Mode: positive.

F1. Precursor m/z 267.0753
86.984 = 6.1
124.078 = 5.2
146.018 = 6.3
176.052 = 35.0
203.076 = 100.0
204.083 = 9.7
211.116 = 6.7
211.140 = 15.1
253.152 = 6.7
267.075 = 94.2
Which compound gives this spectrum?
Tentative composition C10H16N2NaO3S+. This scan alone may not settle the call. Eluted at 24 s.

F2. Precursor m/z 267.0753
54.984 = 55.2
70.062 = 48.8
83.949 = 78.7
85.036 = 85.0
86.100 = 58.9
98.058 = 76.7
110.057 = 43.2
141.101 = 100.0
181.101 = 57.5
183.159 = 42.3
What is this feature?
Tentative composition C10H16N2NaO3S+. This scan alone may not settle the call. (p = 0.69). Eluted at 25 s.
Chance of each structure for C10H16N2O3S [M+Na]+: 0.26 Cyclo(L-Pro-OMet), C[S+]([O-])CCC1NC(=O)C2CCCN2C1=O | 0.74 none of these

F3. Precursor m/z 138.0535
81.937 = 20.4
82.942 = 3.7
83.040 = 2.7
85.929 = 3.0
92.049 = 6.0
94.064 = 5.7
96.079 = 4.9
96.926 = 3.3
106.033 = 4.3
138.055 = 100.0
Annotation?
Ion formula C7H8NO2+; adduct and structure open. This scan alone may not settle the call. Eluted at 10 s.

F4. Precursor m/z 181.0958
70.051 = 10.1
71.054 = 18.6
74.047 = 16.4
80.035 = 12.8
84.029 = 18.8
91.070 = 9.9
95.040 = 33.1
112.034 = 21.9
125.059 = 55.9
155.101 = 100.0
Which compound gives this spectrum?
Tentative composition C9H13N2O2+. This scan alone may not settle the call. Eluted at 33 s.

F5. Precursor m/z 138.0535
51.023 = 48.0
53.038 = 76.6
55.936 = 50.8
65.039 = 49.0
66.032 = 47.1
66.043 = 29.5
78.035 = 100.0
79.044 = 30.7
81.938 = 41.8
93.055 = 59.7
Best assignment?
Ion formula C7H8NO2+; adduct and structure open. This scan alone may not settle the call. Eluted at 15 s.

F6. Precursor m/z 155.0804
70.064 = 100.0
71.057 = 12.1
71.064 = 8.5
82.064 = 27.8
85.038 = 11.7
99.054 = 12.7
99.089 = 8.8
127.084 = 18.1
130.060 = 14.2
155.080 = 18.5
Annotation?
Likely formula C7H10N2O2 ([M+H]+, ion C7H11N2O2+). This scan alone may not settle the call. (p = 0.84). Eluted at 25 s.
Chance of each structure for C7H10N2O2 [M+H]+: 0.31 Cyclo-prolylglycine, O=C1NCC(=O)N2CCCC12 | 0.04 3-propan-2-ylidenepiperazine-2,5-dione, CC(C)=C1NC(=O)CNC1=O | 0.04 6,7,8,8a-tetrahydro-4H-pyrrolo[1,2-a]pyrazine-1,3-dione, O=C1CN2CCCC2C(=O)N1 | 0.61 none of these

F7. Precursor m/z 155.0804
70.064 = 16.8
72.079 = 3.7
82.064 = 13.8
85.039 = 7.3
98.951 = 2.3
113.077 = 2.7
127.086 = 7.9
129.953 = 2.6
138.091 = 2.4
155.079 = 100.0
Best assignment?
Formula candidates: C7H11N2O2+ (59% of fragment height). The first would be C7H10N2O2 as [M+H]+. Mass differences fit CO to 127.086. Low-mass fragments fit 85.039 C3H5N2O+, 72.079 C4H10N+, 70.064 C4H8N+. Often a marker: 70.064 (proline immonium); isomers are possible. Eluted at 25 s.

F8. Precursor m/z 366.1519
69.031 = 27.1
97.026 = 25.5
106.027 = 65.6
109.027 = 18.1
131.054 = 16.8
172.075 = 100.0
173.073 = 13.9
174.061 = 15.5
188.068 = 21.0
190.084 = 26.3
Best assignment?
No annotation. Eluted at 30 s.

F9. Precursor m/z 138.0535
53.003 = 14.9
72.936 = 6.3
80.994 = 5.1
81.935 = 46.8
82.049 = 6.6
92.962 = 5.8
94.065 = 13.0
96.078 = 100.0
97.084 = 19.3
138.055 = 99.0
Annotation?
Ion formula C7H8NO2+; adduct and structure open. This scan alone may not settle the call. Much of the strong signal is not assigned to this ion. Eluted at 18 s.

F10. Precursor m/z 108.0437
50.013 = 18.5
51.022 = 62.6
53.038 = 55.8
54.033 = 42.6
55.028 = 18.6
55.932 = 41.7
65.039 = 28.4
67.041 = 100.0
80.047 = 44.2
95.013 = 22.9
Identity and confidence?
Likely formula C6H5NO ([M+H]+, ion C6H6NO+). (p = 0.84). Eluted at 27 s.
Chance of each structure for C6H5NO [M+H]+: 0.05 C=C1C=CN=CC1=O (in silico) | 0.04 5-methylidenepyridin-2-one, C=C1C=CC(=O)N=C1 | 0.04 3-methylidenepyridin-4-one, C=C1C=NC=CC1=O | 0.87 none of these

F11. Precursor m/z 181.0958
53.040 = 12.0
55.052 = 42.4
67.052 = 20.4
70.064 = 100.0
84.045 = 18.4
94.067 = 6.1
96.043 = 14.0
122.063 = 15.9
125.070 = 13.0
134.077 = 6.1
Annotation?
Ion formula C9H13N2O2+; adduct and structure open. This scan alone may not settle the call. (p = 0.94). Eluted at 27 s.

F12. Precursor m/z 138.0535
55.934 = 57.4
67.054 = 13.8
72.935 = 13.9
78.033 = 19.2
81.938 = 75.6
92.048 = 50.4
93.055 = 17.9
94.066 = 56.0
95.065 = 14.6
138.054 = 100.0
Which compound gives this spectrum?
Ion formula C7H8NO2+; adduct and structure open. Eluted at 8 s.

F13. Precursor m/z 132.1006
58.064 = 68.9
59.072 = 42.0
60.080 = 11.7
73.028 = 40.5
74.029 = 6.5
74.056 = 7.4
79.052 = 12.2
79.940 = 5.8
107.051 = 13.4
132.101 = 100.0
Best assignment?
Likely formula C6H13NO2 ([M+H]+, ion C6H14NO2+). (p = 0.88). Eluted at 8 s.
Chance of each structure for C6H13NO2 [M+H]+: 0.55 Beta-alanine betaine, C[N+](C)(C)CCC(=O)[O-] | 0.45 none of these

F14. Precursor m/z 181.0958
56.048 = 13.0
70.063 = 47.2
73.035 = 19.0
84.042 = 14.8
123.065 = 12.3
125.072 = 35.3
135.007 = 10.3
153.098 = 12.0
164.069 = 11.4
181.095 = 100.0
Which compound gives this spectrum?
Ion formula C9H13N2O2+; adduct and structure open. This scan alone may not settle the call. (p = 0.98). Eluted at 27 s.

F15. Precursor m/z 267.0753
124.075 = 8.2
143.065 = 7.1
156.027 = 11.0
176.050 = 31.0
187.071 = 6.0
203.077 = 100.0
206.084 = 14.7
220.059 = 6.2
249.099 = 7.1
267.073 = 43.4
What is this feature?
Tentative composition C10H16N2NaO3S+. This scan alone may not settle the call. (p = 0.69). Eluted at 31 s.
Chance of each structure for C10H16N2O3S [M+Na]+: 0.26 Cyclo(L-Pro-OMet), C[S+]([O-])CCC1NC(=O)C2CCCN2C1=O | 0.74 none of these

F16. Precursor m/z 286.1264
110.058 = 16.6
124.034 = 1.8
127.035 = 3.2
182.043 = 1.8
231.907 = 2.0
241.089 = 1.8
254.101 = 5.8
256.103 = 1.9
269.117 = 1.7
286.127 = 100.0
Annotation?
Ion formula C13H20NO6+; adduct and structure open. This scan alone may not settle the call. Eluted at 28 s.

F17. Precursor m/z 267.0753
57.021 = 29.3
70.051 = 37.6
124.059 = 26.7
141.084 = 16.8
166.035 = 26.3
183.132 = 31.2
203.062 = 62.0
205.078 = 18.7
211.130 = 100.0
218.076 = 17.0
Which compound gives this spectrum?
Tentative composition C10H16N2NaO3S+. This scan alone may not settle the call. (p = 0.69). Eluted at 33 s.
Chance of each structure for C10H16N2O3S [M+Na]+: 0.26 Cyclo(L-Pro-OMet), C[S+]([O-])CCC1NC(=O)C2CCCN2C1=O | 0.74 none of these

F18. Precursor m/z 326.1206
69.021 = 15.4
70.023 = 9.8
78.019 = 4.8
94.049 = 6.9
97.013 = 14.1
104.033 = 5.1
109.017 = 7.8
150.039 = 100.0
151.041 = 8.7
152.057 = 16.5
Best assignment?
Ion formula C15H20NO7+; adduct and structure open. This scan alone may not settle the call. (p = 0.91). Eluted at 33 s.

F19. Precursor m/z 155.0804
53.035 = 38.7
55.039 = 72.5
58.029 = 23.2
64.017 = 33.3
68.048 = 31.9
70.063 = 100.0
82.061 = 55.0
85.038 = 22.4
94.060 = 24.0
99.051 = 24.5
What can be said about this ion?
Ion formula C7H11N2O2+; adduct and structure open. This scan alone may not settle the call. Much of the strong signal is not assigned to this ion. Eluted at 25 s.

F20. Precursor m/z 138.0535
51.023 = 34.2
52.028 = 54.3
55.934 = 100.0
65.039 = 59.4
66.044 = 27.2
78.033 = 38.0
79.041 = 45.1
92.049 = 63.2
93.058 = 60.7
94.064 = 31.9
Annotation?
Ion formula C7H8NO2+; adduct and structure open. Likely class: Pyridines and derivatives. (p = 1.00). Eluted at 13 s.

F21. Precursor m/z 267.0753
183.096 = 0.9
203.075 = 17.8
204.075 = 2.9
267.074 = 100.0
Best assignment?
Tentative composition C10H16N2NaO3S+. This scan alone may not settle the call. (p = 0.69). Eluted at 31 s.
Chance of each structure for C10H16N2O3S [M+Na]+: 0.26 Cyclo(L-Pro-OMet), C[S+]([O-])CCC1NC(=O)C2CCCN2C1=O | 0.74 none of these

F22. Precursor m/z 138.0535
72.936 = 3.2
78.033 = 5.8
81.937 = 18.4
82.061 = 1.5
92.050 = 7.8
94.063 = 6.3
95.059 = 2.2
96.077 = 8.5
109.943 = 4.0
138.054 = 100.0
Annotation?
Ion formula C7H8NO2+; adduct and structure open. This scan alone may not settle the call. Eluted at 14 s.

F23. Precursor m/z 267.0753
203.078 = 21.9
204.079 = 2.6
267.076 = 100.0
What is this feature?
Tentative composition C10H16N2NaO3S+. This scan alone may not settle the call. (p = 0.69). Eluted at 24 s.
Chance of each structure for C10H16N2O3S [M+Na]+: 0.26 Cyclo(L-Pro-OMet), C[S+]([O-])CCC1NC(=O)C2CCCN2C1=O | 0.74 none of these

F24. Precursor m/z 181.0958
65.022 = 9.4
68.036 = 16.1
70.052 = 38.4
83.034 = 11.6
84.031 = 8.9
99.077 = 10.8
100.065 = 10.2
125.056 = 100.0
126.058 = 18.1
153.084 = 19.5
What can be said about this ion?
Tentative composition C9H13N2O2+. This scan alone may not settle the call. Much of the strong signal is not assigned to this ion. Eluted at 33 s.

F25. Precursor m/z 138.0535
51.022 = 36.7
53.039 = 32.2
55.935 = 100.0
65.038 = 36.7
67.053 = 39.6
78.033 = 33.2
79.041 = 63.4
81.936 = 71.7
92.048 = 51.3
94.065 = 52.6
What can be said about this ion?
Ion formula C7H8NO2+; adduct and structure open. Likely class: Pyridines and derivatives. This scan alone may not settle the call. (p = 0.96). Eluted at 5 s.

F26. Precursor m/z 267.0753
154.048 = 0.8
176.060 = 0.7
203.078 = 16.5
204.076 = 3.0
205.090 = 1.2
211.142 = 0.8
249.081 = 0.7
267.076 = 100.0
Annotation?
Tentative composition C10H16N2NaO3S+. (p = 0.70). Eluted at 25 s.
Chance of each structure for C10H16N2O3S [M+Na]+: 0.41 Cyclo(L-Pro-OMet), C[S+]([O-])CCC1NC(=O)C2CCCN2C1=O | 0.59 none of these

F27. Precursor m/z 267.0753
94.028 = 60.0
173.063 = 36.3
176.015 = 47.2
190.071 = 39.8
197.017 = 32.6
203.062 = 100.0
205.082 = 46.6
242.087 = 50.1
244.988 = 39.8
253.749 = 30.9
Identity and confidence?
Tentative composition C10H16N2NaO3S+. This scan alone may not settle the call. (p = 0.69). Eluted at 33 s.
Chance of each structure for C10H16N2O3S [M+Na]+: 0.26 Cyclo(L-Pro-OMet), C[S+]([O-])CCC1NC(=O)C2CCCN2C1=O | 0.74 none of these

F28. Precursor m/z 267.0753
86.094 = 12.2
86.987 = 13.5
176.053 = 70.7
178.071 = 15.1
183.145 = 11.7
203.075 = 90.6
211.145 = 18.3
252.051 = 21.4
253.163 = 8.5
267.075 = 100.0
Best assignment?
Tentative composition C10H16N2NaO3S+. Eluted at 25 s.

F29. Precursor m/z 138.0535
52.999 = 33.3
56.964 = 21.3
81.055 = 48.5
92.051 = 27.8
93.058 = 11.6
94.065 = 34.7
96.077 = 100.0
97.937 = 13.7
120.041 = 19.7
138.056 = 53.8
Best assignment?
Mass differences fit CO2 to 94.065. Eluted at 18 s.

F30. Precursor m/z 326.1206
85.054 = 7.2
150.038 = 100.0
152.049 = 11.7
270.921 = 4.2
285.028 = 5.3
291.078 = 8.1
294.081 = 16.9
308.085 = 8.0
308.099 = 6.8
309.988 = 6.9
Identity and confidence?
Ion formula C15H20NO7+; adduct and structure open. This scan alone may not settle the call. (p = 0.95). Eluted at 33 s.

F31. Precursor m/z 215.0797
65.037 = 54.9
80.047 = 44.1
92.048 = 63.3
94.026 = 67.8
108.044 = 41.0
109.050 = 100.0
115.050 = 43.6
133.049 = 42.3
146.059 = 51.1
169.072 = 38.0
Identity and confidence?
Tentative composition C12H11N2O2+. This scan alone may not settle the call. Much of the strong signal is not assigned to this ion. Eluted at 29 s.

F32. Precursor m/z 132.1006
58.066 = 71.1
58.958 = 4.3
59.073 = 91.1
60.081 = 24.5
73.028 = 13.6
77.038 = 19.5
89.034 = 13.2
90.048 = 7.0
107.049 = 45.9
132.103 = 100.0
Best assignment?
Likely formula C6H13NO2 ([M+H]+, ion C6H14NO2+). (p = 0.89). Eluted at 14 s.
Chance of each structure for C6H13NO2 [M+H]+: 0.55 Beta-alanine betaine, C[N+](C)(C)CCC(=O)[O-] | 0.45 none of these

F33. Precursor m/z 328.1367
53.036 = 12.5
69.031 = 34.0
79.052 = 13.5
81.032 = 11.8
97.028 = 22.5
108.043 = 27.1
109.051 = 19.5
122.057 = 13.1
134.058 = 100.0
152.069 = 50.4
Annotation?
Ion formula C15H22NO7+; adduct and structure open. This scan alone may not settle the call. (p = 0.98). Eluted at 28 s.

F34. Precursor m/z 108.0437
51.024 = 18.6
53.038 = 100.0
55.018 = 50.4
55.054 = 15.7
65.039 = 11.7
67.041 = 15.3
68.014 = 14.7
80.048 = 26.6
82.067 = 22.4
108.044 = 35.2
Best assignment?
Ion formula C6H6NO+; adduct and structure open. This scan alone may not settle the call. (p = 0.98). Eluted at 22 s.

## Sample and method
Organism or sample type: Antarctic bacteria
Instrument: Agilent QTOF
Study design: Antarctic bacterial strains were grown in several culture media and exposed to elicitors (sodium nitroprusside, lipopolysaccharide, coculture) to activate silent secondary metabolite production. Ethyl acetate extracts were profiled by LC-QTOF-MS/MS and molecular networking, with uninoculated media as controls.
Medium: SBD
Treatment: untreated control
Project: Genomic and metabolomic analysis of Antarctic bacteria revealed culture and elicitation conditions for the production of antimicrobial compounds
